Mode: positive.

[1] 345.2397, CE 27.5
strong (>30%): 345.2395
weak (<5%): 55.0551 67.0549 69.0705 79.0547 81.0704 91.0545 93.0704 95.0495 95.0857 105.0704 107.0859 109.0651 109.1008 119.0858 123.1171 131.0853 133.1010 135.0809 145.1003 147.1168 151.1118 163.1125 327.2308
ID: C20H34NaO3+; most likely C20H34O3 as [M+Na]+. No structure assigned. (p = 0.89).
Peak assignments: 345.2395 = C20H34NaO3+ (precursor); 327.2308 = C20H32NaO2+ (loss of H2O); 163.1125 = C11H15O+; 151.1118 = C10H15O+; 147.1168 = C11H15+; 135.0809 = C9H11O+; 133.1010 = C10H13+; 131.0853 = C10H11+; 123.1171 = C9H15+; 119.0858 = C9H11+; 109.1008 = C8H13+; 109.0651 = C7H9O+; 107.0859 = C8H11+; 105.0704 = C8H9+; 95.0857 = C7H11+; 95.0495 = C6H7O+; 93.0704 = C7H9+; 91.0545 = C7H7+; 81.0704 = C6H9+; 79.0547 = C6H7+; 69.0705 = C5H9+; 67.0549 = C5H7+; 55.0551 = C4H7+

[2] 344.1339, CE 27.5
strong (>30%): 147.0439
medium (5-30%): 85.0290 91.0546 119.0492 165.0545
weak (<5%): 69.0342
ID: Tentatively Coumaroyl Hexoside, O=C(C=Cc1ccc(O)cc1)OC1OC(CO)C(O)C(O)C1O or a related isomer (C15H18O8, [M+NH4]+). Class: Cinnamic acids and derivatives. (p = 0.55).
Peak assignments: 165.0545 = C9H9O3+; 147.0439 = C9H7O2+; 119.0492 = C8H7O+; 91.0546 = C7H7+; 85.0290 = C4H5O2+; 69.0342 = C4H5O+
Possible structures for C15H18O8 [M+NH4]+ (probability): Coumaroyl Hexoside, O=C(C=Cc1ccc(O)cc1)OC1OC(CO)C(O)C(O)C1O (0.55); O=C(C=Cc1ccccc1O)OC1OC(CO)C(O)C(O)C1O (0.05); O=C(C=Cc1ccc(O)cc1)OCC1OC(O)C(O)C(O)C1O (0.04); O=C(O)C=Cc1ccc(OC2OC(CO)C(O)C(O)C2O)cc1 (0.04); something else (0.32)

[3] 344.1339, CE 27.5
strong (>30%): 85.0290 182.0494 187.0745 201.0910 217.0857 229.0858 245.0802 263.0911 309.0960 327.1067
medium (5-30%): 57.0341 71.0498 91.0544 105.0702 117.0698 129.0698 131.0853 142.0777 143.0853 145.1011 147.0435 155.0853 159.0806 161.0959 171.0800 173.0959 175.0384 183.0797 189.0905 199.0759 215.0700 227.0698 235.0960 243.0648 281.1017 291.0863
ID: C15H22NO8+; most likely C15H18O8 as [M+NH4]+. No structure assigned. (p = 0.99).
Peak assignments: 291.0863 = C15H15O6+ (loss of 2 H2O + NH3); 281.1017 = C14H17O6+ (loss of CH5NO2); 263.0911 = C14H15O5+ (loss of CH7NO3); 243.0648 = C14H11O4+; 235.0960 = C13H15O4+; 229.0858 = C14H13O3+; 227.0698 = C14H11O3+; 217.0857 = C13H13O3+; 215.0700 = C13H11O3+; 201.0910 = C13H13O2+; 199.0759 = C13H11O2+; 189.0905 = C12H13O2+; 183.0797 = C13H11O+; 175.0384 = C10H7O3+; 173.0959 = C12H13O+; 171.0800 = C12H11O+; 161.0959 = C11H13O+; 159.0806 = C11H11O+; 155.0853 = C12H11+; 147.0435 = C9H7O2+; 145.1011 = C11H13+; 143.0853 = C11H11+; 142.0777 = C11H10+•; 131.0853 = C10H11+; 129.0698 = C10H9+; 117.0698 = C9H9+; 105.0702 = C8H9+; 91.0544 = C7H7+; 85.0290 = C4H5O2+; 71.0498 = C4H7O+; 57.0341 = C3H5O+

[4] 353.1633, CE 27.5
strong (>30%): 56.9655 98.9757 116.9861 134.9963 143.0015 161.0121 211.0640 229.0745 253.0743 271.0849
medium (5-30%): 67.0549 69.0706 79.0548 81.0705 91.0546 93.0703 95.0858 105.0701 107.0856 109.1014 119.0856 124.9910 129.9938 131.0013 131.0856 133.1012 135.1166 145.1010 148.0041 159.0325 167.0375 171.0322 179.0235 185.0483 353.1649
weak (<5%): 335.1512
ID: Likely calcium adduct ion: CaC17H29O5+. (p = 0.60).

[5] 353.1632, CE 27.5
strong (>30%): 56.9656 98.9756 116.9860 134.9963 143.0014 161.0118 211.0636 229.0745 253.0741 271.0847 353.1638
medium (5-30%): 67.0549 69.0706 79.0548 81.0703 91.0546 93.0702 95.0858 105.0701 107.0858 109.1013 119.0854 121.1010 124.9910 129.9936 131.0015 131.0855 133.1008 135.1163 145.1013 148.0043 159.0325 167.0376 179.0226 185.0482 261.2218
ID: Likely calcium adduct ion: CaC17H29O5+. (p = 0.60).

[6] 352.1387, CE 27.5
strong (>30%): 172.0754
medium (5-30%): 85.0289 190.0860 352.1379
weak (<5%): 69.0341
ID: C17H22NO7+; most likely C17H21NO7 as [M+H]+. No structure assigned. (p = 0.89).
Peak assignments: 352.1379 = C17H22NO7+ (precursor); 190.0860 = C11H12NO2+; 172.0754 = C11H10NO+; 85.0289 = C4H5O2+; 69.0341 = C4H5O+

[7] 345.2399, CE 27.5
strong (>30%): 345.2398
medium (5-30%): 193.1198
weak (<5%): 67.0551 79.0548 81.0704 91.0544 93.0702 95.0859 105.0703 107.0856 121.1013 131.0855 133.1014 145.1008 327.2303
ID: Best ion formula, uncertain: C20H34NaO3+. (p = 0.70).
Peak assignments: 345.2398 = C20H34NaO3+ (precursor); 327.2303 = C20H32NaO2+ (loss of H2O); 193.1198 = C10H18NaO2+; 145.1008 = C11H13+; 133.1014 = C10H13+; 131.0855 = C10H11+; 121.1013 = C9H13+; 107.0856 = C8H11+; 105.0703 = C8H9+; 95.0859 = C7H11+; 93.0702 = C7H9+; 91.0544 = C7H7+; 81.0704 = C6H9+; 79.0548 = C6H7+; 67.0551 = C5H7+

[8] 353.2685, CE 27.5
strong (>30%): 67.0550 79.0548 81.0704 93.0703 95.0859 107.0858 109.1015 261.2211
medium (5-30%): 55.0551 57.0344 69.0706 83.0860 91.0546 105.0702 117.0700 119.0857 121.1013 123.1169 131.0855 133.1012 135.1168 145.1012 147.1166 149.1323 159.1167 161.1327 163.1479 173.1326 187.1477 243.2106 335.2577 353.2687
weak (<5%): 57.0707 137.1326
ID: A weak lead: MG 18:3, C21H36O4, [M+H]+. (p = 0.57).
Peak assignments: 353.2687 = C21H37O4+ (precursor); 335.2577 = C21H35O3+ (loss of H2O); 261.2211 = C18H29O+ (loss of C3H8O3); 243.2106 = C18H27+; 187.1477 = C14H19+; 173.1326 = C13H17+; 163.1479 = C12H19+; 161.1327 = C12H17+; 159.1167 = C12H15+; 149.1323 = C11H17+; 147.1166 = C11H15+; 145.1012 = C11H13+; 137.1326 = C10H17+; 135.1168 = C10H15+; 133.1012 = C10H13+; 131.0855 = C10H11+; 123.1169 = C9H15+; 121.1013 = C9H13+; 119.0857 = C9H11+; 117.0700 = C9H9+; 109.1015 = C8H13+; 107.0858 = C8H11+; 105.0702 = C8H9+; 95.0859 = C7H11+; 93.0703 = C7H9+; 91.0546 = C7H7+; 83.0860 = C6H11+; 81.0704 = C6H9+; 79.0548 = C6H7+; 69.0706 = C5H9+; 67.0550 = C5H7+; 57.0707 = C4H9+; 57.0344 = C3H5O+; 55.0551 = C4H7+

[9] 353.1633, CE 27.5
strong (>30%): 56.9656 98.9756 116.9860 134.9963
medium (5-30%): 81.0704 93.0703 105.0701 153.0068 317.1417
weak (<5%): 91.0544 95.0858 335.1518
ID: Likely calcium adduct ion: CaC17H29O5+. (p = 0.51).

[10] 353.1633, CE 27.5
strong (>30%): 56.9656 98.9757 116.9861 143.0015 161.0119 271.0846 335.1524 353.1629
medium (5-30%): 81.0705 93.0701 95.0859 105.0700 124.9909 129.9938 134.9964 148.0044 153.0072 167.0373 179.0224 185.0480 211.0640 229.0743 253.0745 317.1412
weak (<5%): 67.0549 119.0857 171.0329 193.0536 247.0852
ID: Likely calcium adduct ion: CaC17H29O5+. (p = 0.60).

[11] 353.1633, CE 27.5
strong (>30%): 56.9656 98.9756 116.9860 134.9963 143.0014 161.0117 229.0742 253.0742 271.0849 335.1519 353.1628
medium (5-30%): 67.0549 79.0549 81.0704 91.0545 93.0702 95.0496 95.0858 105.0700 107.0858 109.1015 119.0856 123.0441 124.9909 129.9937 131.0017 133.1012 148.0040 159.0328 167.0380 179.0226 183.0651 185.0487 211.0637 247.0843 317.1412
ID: Likely calcium adduct ion: CaC17H29O5+. (p = 0.60).

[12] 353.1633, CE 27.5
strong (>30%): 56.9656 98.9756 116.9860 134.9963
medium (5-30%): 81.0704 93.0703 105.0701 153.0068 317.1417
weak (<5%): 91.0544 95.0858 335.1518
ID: Likely calcium adduct ion: CaC17H29O5+. (p = 0.51).

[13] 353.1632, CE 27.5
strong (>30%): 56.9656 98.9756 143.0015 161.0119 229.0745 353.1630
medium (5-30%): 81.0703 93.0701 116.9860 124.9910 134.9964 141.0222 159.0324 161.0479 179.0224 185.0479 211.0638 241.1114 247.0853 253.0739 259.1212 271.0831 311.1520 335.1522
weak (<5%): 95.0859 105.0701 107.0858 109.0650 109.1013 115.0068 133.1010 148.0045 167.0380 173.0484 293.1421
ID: Likely calcium adduct ion: CaC17H29O5+. (p = 0.60).

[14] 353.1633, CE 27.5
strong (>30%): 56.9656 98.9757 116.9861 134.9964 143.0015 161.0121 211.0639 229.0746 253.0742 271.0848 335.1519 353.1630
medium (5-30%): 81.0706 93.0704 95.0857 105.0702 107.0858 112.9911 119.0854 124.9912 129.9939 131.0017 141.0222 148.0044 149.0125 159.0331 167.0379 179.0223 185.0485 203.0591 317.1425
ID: Likely calcium adduct ion: CaC17H29O5+. (p = 0.60).

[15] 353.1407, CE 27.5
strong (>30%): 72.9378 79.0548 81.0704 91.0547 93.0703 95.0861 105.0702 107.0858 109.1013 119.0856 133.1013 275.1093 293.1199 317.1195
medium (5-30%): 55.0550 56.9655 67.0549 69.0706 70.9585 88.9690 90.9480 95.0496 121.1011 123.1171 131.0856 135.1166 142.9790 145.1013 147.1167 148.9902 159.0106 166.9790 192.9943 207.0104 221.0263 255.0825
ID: Mass differences fit 2 H2O to 317.1195, C2H4O2 to 293.1199. Fragments with one fitting formula: 147.1167 C11H15+, 145.1013 C11H13+, 135.1166 C10H15+, 133.1013 C10H13+, 131.0856 C10H11+, 123.1171 C9H15+, 121.1011 C9H13+, 119.0856 C9H11+, 109.1013 C8H13+, 107.0858 C8H11+, 105.0702 C8H9+, 95.0861 C7H11+, 95.0496 C6H7O+, 93.0703 C7H9+, 91.0547 C7H7+, 81.0704 C6H9+, 79.0548 C6H7+. Commonly read as 91.0547 (benzyl or tropylium), though other structures fit. No formula scored well. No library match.

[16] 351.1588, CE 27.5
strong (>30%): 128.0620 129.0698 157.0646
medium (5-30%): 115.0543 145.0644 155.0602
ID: Fragments with one fitting formula: 157.0646 C11H9O+, 129.0698 C10H9+, 115.0543 C9H7+. No formula scored well. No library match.

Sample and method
Study organism: Illicium henryi
Instrument: Q Exactive
Title: Reference metabolome of Illicium henryi, several tissues, redundant spectra removed
